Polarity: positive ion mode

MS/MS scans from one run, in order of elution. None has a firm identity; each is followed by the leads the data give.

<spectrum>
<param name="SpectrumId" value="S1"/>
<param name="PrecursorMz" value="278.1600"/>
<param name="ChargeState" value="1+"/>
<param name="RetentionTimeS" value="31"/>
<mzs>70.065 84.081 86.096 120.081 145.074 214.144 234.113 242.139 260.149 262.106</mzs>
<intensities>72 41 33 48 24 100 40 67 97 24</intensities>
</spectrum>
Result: Best ion formula, uncertain: C12H24NO6+.
Peak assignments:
- 260.149 = C12H22NO5+ (H2O lost)
- 242.139 = C12H20NO4+ (2 H2O lost)
- 214.144 = C11H20NO3+ (CH2O2 + H2O lost)
- 120.081 = C8H10N+
- 86.096 = C5H12N+
- 84.081 = C5H10N+
- 70.065 = C4H8N+

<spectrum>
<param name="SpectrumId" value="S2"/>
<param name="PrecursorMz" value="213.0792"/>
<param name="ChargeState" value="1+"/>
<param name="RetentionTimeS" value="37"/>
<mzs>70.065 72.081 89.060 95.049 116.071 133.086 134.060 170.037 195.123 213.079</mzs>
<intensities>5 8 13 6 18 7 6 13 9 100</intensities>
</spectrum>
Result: Fragments with one fitting formula: 133.086 C6H13O3+, 95.049 C6H7O+, 89.060 C4H9O2+, 72.081 C4H10N+, 70.065 C4H8N+. Commonly read as 133.086 (polyethylene glycol unit), 89.060 (polyethylene glycol unit), 70.065 (proline immonium), though other structures fit.

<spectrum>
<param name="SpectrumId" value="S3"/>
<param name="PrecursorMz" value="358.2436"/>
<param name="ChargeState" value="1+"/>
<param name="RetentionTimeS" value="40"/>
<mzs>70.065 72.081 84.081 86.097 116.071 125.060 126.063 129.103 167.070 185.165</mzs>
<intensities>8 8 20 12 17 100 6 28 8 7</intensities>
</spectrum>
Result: Fragments with one fitting formula: 129.103 C6H13N2O+, 125.060 C7H9O2+, 116.071 C5H10NO2+, 86.097 C5H12N+, 84.081 C5H10N+, 72.081 C4H10N+, 70.065 C4H8N+. Commonly read as 84.081 (lysine or pipecolate immonium), though other structures fit.

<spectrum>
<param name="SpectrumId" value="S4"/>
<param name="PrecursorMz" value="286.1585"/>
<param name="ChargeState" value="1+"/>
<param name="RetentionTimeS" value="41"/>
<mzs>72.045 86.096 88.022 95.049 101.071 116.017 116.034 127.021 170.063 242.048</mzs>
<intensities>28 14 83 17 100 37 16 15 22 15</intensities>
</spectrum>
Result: Fragments with one fitting formula: 101.071 C4H9N2O+, 95.049 C6H7O+, 86.096 C5H12N+, 72.045 C3H6NO+. Formula candidates: C13H24N3O2S+, score 0.20.

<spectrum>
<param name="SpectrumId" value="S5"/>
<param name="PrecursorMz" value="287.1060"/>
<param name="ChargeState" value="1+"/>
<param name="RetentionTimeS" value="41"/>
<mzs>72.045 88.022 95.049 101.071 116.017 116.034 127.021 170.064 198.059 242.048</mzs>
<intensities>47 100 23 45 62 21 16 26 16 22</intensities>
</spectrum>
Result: Likely formula C12H18N2O4S ([M+H]+, ion C12H19N2O4S+).
Ranked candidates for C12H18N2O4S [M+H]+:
- CN(C)Cc1ccc(CSCCNC(=O)C(=O)O)o1 (in silico): 22%
- not listed: 78%
Peak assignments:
- 242.048 = C10H12NO4S+ (C2H7N lost)
- 198.059 = C9H12NO2S+ (C3H7NO2 lost)
- 170.064 = C8H12NOS+
- 127.021 = C6H7OS+
- 116.034 = C4H6NO3+
- 116.017 = C4H6NOS+
- 101.071 = C4H9N2O+
- 95.049 = C6H7O+
- 88.022 = C3H6NS+
- 72.045 = C3H6NO+

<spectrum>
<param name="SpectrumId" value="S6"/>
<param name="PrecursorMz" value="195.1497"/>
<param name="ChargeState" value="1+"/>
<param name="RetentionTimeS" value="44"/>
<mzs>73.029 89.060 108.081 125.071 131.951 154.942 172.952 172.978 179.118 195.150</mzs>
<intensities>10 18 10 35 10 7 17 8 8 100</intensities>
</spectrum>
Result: Best ion formula, uncertain: C11H19N2O+. The call may need more than this one scan.

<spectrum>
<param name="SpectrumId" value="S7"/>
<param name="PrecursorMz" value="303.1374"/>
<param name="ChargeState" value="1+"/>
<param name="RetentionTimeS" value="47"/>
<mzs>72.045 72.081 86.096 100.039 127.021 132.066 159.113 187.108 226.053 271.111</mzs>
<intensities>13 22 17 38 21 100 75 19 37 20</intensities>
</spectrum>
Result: Best ion formula, uncertain: C13H23N2O4S+.
Peak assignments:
- 271.111 = C12H19N2O3S+ (CH4O lost)
- 226.053 = C10H12NO3S+ (C3H11NO lost)
- 187.108 = C8H15N2O3+
- 159.113 = C7H15N2O2+
- 132.066 = C5H10NO3+
- 127.021 = C6H7OS+
- 100.039 = C4H6NO2+
- 86.096 = C5H12N+
- 72.081 = C4H10N+
- 72.045 = C3H6NO+

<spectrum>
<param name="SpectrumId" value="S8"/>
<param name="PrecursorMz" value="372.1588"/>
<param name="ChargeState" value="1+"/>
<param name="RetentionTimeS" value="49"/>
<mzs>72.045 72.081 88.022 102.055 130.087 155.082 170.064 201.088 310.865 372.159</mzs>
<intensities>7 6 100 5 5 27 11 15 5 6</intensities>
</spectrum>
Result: Formula candidates: C16H26N3O5S+, score 0.69. If right, neutral C16H25N3O5S, [M+H]+. If C16H26N3O5S+: fragment formulas: 201.088 C8H13N2O4+, 170.064 C8H12NOS+, 155.082 C7H11N2O2+, 130.087 C6H12NO2+, 102.055 C4H8NO2+, 88.022 C3H6NS+, 72.081 C4H10N+, 72.045 C3H6NO+.

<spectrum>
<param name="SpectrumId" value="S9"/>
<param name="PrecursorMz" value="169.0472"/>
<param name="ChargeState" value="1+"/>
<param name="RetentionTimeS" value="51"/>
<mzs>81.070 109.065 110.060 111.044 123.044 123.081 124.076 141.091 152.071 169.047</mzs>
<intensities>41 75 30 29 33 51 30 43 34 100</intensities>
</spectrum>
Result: No annotation.

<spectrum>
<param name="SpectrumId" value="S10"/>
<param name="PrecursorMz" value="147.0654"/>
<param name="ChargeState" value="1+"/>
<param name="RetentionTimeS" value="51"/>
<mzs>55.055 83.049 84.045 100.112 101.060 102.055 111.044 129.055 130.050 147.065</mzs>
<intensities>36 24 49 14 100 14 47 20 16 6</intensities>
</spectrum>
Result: [M+H]+ of C6H10O4, probably adipic acid, O=C(O)CCCCC(=O)O. Likely class: Fatty Acyls.
Ranked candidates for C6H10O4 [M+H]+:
- adipic acid, O=C(O)CCCCC(=O)O: 81%
- not listed: 19%
Peak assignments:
- 147.065 = C6H11O4+ (precursor)
- 129.055 = C6H9O3+ (H2O lost)
- 111.044 = C6H7O2+ (2 H2O lost)
- 101.060 = C5H9O2+ (CH2O2 lost)
- 83.049 = C5H7O+ (CH2O2 + H2O lost)
- 55.055 = C4H7+ (C2H4O4 lost)

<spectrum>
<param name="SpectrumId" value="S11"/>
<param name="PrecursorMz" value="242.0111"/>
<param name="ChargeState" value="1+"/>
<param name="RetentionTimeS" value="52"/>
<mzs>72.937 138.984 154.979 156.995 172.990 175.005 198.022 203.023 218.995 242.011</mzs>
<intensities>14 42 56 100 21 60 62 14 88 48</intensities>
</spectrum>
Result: Probably not a sample metabolite as such: iron adduct ion, FeC8H12NO4+.

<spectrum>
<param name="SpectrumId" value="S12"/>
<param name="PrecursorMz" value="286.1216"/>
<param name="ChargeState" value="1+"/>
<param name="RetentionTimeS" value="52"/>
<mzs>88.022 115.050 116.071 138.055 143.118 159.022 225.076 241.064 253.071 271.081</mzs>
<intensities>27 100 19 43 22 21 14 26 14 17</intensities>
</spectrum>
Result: Mass differences fit C2H7N to 241.064. Fragments with one fitting formula: 143.118 C7H15N2O+, 138.055 C7H8NO2+, 116.071 C5H10NO2+, 115.050 C4H7N2O2+. Formula candidates: C12H20N3O3S+, score 0.25.

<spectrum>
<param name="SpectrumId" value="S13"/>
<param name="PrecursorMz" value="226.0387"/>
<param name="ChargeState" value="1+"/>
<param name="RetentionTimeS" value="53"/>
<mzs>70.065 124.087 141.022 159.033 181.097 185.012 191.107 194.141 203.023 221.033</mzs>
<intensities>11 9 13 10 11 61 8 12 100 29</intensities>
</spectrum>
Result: Reads as metal adduct ion.

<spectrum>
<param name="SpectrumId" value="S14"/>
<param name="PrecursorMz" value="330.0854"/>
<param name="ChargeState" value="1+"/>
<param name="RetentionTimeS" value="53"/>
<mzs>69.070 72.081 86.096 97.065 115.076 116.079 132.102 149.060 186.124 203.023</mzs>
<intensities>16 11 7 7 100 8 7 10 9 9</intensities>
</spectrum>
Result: Fragments with one fitting formula: 132.102 C6H14NO2+, 115.076 C6H11O2+, 97.065 C6H9O+, 86.096 C5H12N+, 72.081 C4H10N+, 69.070 C5H9+.

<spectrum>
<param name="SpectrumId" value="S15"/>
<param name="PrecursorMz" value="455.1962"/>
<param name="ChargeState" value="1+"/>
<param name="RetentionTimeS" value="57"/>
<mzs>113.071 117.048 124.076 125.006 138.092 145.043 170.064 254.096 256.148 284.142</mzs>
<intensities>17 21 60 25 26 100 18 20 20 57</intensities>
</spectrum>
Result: Fragments with one fitting formula: 138.092 C8H12NO+, 124.076 C7H10NO+, 113.071 C5H9N2O+. Formula candidates: C20H31N4O6S+, score 0.30.

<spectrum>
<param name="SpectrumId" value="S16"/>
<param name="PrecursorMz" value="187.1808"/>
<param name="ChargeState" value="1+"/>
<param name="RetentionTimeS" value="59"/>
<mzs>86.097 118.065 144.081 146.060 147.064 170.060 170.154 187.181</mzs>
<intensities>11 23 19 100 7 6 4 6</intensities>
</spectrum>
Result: Likely formula C10H22N2O ([M+H]+, ion C10H23N2O+). Much of the strong signal is not assigned to this ion.

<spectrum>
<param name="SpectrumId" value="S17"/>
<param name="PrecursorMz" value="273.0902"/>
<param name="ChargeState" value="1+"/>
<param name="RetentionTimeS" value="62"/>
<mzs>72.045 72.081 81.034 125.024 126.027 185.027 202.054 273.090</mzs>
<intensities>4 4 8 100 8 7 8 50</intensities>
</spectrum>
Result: Best ion formula, uncertain: C11H17N2O4S+.
Peak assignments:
- 273.090 = C11H17N2O4S+ (precursor)
- 202.054 = C8H12NO3S+ (C3H5NO lost)
- 185.027 = C8H9O3S+ (C3H8N2O lost)
- 125.024 = C6H5O3+
- 81.034 = C5H5O+
- 72.081 = C4H10N+
- 72.045 = C3H6NO+

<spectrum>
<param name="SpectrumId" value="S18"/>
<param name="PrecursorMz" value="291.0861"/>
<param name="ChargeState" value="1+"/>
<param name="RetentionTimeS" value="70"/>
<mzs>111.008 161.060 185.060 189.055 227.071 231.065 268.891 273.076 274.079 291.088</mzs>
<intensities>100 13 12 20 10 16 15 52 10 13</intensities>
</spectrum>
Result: Likely formula C15H14O6 ([M+H]+, ion C15H15O6+).
Peak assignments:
- 291.088 = C15H15O6+ (precursor)
- 273.076 = C15H13O5+ (H2O lost)
- 231.065 = C13H11O4+ (C2H4O2 lost)
- 227.071 = C14H11O3+ (CH2O2 + H2O lost)
- 189.055 = C11H9O3+
- 185.060 = C12H9O2+
- 161.060 = C10H9O2+
- 111.008 = C5H3O3+

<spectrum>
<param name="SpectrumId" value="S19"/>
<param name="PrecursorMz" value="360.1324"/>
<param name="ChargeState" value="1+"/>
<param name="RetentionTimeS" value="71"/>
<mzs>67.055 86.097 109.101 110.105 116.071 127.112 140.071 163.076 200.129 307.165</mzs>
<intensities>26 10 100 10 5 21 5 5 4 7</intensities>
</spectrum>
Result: Fragments with one fitting formula: 140.071 C7H10NO2+, 127.112 C8H15O+, 116.071 C5H10NO2+, 109.101 C8H13+, 86.097 C5H12N+, 67.055 C5H7+.

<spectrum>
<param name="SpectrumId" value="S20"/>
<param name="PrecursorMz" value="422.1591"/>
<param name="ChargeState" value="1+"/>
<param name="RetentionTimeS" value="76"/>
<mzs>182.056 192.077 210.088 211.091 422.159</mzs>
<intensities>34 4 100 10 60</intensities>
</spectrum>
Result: Tentatively O=c1n(CCCN2CCN(c3ccc(O)c(Cl)c3)CC2)nc2n1C=CC(O)C2O (C19H24ClN5O4, [M+H]+). Likely class: Diazinanes.
Ranked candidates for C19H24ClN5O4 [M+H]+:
- O=c1n(CCCN2CCN(c3ccc(O)c(Cl)c3)CC2)nc2n1C=CC(O)C2O: 50%
- not listed: 50%
Peak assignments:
- 422.159 = C19H25ClN5O4+ (precursor)
- 210.088 = C9H12N3O3+
- 182.056 = C7H8N3O3+

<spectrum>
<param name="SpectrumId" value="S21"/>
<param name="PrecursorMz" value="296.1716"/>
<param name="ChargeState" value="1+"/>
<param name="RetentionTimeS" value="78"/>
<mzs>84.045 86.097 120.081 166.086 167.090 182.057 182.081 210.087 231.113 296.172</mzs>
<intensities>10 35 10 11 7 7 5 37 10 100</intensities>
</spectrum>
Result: Fragments with one fitting formula: 120.081 C8H10N+, 86.097 C5H12N+, 84.045 C4H6NO+. Commonly read as 120.081 (phenylalanine immonium), 86.097 (leucine or isoleucine immonium), 84.045 (glutamate or glutamine fragment), though other structures fit.

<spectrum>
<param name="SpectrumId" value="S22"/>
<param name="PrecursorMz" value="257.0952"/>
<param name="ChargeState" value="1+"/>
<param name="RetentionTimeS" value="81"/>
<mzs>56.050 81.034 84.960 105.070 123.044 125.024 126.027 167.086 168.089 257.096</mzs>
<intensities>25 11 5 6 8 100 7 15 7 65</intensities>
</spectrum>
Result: Formula candidates: C11H17N2O3S+, score 0.75. If right, neutral C11H16N2O3S, [M+H]+. If C11H17N2O3S+: assigned ions: 125.024 C6H5O3+, 123.044 C7H7O2+, 105.070 C8H9+, 81.034 C5H5O+, 56.050 C3H6N+.

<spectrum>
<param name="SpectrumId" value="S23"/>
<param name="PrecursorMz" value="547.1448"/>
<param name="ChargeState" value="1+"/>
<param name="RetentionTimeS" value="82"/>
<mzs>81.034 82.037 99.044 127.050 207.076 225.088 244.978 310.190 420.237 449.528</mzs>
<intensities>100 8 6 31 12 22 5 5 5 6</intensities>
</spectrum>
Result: Tentatively Cc1cn(C2CC(O)C(COP(=O)(O)OC3CC(n4cc(C)c(=O)[nH]c4=O)OC3CO)O2)c(=O)[nH]c1=O (C20H27N4O12P, [M+H]+).
Peak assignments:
- 225.088 = C10H13N2O4+
- 207.076 = C10H11N2O3+
- 127.050 = C5H7N2O2+
- 99.044 = C5H7O2+
- 81.034 = C5H5O+

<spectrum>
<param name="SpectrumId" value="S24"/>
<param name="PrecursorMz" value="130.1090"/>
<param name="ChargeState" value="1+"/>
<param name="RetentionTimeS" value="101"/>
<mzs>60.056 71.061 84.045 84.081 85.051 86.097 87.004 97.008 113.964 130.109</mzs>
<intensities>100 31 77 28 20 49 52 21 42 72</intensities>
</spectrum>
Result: Likely formula C4H11N5 ([M+H]+, ion C4H12N5+).

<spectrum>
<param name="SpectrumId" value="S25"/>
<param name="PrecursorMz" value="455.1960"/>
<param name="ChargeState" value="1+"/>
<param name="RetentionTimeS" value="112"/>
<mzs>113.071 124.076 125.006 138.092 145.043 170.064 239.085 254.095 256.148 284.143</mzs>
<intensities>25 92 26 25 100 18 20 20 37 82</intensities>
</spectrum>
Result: Fragments with one fitting formula: 138.092 C8H12NO+, 124.076 C7H10NO+, 113.071 C5H9N2O+. Formula candidates: C20H31N4O6S+, score 0.46.

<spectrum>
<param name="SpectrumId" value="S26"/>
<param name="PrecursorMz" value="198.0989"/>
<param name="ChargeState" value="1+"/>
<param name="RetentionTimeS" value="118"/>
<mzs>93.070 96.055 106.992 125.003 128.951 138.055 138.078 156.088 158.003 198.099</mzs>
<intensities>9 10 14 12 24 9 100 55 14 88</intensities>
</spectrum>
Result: Likely formula C7H11N5O2 ([M+H]+, ion C7H12N5O2+).
Peak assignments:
- 198.099 = C7H12N5O2+ (precursor)
- 156.088 = C5H10N5O+ (C2H2O lost)
- 138.078 = C5H8N5+ (C2H4O2 lost)
- 96.055 = C4H6N3+

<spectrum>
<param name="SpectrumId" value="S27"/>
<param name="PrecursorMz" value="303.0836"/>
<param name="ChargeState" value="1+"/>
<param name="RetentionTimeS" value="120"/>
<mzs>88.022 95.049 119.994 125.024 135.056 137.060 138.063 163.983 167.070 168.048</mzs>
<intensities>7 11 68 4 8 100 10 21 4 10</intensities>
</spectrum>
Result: Best ion formula, uncertain: C12H19N2O3S2+.
Peak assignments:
- 168.048 = C8H10NOS+
- 163.983 = C4H6NO2S2+
- 137.060 = C8H9O2+
- 135.056 = C7H7N2O+
- 119.994 = C3H6NS2+
- 95.049 = C6H7O+
- 88.022 = C3H6NS+

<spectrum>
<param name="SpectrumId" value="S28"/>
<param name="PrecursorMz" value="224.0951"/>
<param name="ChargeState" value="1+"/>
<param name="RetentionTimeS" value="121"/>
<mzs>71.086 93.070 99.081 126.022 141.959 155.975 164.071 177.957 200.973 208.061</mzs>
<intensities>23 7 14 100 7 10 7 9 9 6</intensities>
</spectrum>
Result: Tentatively hexanoyltaurine, CCCCCC(=O)NCCS(=O)(=O)O or a related isomer (C8H17NO4S, [M+H]+). This scan alone may not settle the call.
Ranked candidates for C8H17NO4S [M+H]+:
- hexanoyltaurine, CCCCCC(=O)NCCS(=O)(=O)O: 36%
- not listed: 64%
Peak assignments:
- 126.022 = C2H8NO3S+ (C6H10O lost)
- 99.081 = C6H11O+
- 93.070 = C7H9+
- 71.086 = C5H11+

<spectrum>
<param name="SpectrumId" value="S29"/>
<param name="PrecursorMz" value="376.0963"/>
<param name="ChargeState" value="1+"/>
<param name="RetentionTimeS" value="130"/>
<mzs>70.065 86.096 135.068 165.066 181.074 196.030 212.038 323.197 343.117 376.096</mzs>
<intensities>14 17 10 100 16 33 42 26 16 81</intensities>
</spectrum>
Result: Best ion formula, uncertain: C17H18N3O5S+.
Peak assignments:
- 376.096 = C17H18N3O5S+ (precursor)
- 343.117 = C17H17N3O5+•
- 212.038 = C9H10NO3S+
- 181.074 = C9H11NO3+•
- 165.066 = C8H9N2O2+
- 135.068 = C8H9NO+•
- 86.096 = C5H12N+
- 70.065 = C4H8N+

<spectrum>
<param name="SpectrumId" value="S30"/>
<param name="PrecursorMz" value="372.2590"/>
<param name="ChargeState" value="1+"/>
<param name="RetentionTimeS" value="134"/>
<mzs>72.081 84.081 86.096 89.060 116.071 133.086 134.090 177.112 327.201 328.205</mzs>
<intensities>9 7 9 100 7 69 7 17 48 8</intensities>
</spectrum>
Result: Likely formula C16H34O8 ([M+NH4]+, ion C16H38NO8+). Likely class: Organooxygen compounds.
Ranked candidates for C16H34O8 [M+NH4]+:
- CCOCCOCCOCCOCCOCCOCCOCCO: 30%
- CCC(O)COCCOCCOCCOCCOCCOCCO: 5%
- not listed: 65%
Peak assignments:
- 327.201 = C14H31O8+ (C2H7N lost)
- 177.112 = C8H17O4+
- 133.086 = C6H13O3+
- 89.060 = C4H9O2+

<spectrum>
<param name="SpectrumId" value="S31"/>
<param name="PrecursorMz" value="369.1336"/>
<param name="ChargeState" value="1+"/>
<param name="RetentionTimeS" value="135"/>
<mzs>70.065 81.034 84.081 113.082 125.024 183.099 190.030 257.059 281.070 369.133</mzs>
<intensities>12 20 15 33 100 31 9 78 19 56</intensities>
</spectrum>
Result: Fragments with one fitting formula: 125.024 C6H5O3+, 113.082 C4H9N4+, 84.081 C5H10N+, 81.034 C5H5O+, 70.065 C4H8N+. Formula candidates: C14H21N6O4S+, score 0.24.

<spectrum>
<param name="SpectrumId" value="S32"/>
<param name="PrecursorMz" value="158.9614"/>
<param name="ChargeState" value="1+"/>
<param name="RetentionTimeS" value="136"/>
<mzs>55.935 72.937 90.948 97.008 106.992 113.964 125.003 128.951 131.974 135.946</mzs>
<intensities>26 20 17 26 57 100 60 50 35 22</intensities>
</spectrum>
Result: Reads as inorganic or metal-containing ion.

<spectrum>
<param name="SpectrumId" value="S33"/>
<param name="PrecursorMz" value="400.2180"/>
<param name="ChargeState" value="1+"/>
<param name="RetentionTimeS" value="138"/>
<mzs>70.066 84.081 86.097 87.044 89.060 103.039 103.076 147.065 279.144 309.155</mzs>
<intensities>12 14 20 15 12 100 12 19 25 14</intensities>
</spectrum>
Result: Likely formula C16H30O10 ([M+NH4]+, ion C16H34NO10+). Likely class: Carboxylic acids and derivatives.
Ranked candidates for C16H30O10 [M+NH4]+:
- COC(=O)CCOCCOCCOCCOCCOCCOCC(=O)O: 10%
- CCOC(=O)COCCOCCOCCOCCOCCOCC(=O)O (in silico): 7%
- not listed: 83%
Peak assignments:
- 309.155 = C13H25O8+ (C3H9NO2 lost)
- 279.144 = C12H23O7+
- 147.065 = C6H11O4+
- 103.076 = C5H11O2+
- 103.039 = C4H7O3+
- 89.060 = C4H9O2+
- 87.044 = C4H7O2+

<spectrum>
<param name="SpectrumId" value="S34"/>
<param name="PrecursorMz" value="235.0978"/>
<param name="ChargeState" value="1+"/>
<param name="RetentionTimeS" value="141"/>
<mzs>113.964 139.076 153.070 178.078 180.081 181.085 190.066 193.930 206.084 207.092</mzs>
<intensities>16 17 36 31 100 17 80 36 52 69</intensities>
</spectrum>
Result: Likely formula C14H10N4 ([M+H]+, ion C14H11N4+).
